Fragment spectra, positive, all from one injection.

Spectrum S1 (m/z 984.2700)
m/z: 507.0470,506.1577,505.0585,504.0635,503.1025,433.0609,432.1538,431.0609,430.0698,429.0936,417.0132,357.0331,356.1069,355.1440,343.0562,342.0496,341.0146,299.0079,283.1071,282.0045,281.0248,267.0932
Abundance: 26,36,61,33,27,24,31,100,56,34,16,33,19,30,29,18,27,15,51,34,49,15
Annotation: Likely siloxane background ion. A better scan would help confirm this. (p = 0.93). Elutes at 1471 s.

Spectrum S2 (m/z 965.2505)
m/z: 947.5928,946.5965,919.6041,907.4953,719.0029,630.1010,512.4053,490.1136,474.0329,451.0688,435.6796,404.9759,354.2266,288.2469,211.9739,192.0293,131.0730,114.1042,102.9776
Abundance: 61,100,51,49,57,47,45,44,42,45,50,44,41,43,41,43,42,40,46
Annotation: Ion formula probably C43H49O25+. Another ion of the same compound would help confirm this. Elutes at 1476 s.

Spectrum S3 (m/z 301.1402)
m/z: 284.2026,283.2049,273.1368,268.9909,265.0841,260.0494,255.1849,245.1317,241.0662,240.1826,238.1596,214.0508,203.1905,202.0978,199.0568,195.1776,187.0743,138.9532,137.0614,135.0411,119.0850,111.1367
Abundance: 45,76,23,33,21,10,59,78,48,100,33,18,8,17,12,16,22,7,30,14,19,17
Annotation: Ion formula probably C16H22NaO4+. A better scan would help confirm this. Some main peaks are unassigned, so the spectrum may be mixed. Elutes at 1487 s.

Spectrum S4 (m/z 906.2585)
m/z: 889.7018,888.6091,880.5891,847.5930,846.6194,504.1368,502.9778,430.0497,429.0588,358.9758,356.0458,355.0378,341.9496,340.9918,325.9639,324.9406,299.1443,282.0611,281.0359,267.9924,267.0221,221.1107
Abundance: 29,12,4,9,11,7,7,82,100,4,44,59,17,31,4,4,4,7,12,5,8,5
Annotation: Likely siloxane background ion. A better scan would help confirm this. (p = 0.93). Elutes at 1495 s.

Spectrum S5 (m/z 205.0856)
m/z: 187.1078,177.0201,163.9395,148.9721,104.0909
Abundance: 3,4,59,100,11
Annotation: Ion formula probably C12H13O3+. A better scan would help confirm this. Some main peaks are unassigned, so the spectrum may be mixed. Elutes at 1489 s.

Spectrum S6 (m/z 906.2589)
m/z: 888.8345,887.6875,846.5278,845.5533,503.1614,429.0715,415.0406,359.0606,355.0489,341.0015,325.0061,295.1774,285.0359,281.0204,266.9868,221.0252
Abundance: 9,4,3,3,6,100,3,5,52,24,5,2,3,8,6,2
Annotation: Likely siloxane background ion. A better scan would help confirm this. (p = 0.93). Elutes at 1469 s.

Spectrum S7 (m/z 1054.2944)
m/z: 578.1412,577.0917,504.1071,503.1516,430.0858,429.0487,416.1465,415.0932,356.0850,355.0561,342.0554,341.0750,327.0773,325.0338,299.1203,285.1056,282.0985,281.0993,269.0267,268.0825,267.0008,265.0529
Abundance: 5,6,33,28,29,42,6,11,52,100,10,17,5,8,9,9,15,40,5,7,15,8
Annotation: Likely siloxane background ion. A better scan would help confirm this. (p = 0.93). Elutes at 1498 s.

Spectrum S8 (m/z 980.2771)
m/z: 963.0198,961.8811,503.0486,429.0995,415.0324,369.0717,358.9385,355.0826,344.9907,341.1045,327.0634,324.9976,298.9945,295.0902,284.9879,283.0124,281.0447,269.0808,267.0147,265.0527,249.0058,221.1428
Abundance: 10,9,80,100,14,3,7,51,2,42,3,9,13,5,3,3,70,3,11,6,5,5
assignment: -,-,-,-,-,-,-,-,-,C10H22NaO11+,-,-,-,-,-,-,C16H9O5+,-,C11H7O8+,C7H14NaO9+,-,-
Annotation: Likely formula C45H51NO22 ([M+Na]+, ion C45H51NNaO22+). A better scan would help confirm this. (p = 0.92). Elutes at 1488 s.

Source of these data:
MS platform: LTQ Velos ETD
Study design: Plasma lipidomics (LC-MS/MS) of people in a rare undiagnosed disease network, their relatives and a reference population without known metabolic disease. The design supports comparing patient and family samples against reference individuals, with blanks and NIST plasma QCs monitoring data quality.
Method: LC-MS/MS lipidomics positive mode
Run type: blank
Title: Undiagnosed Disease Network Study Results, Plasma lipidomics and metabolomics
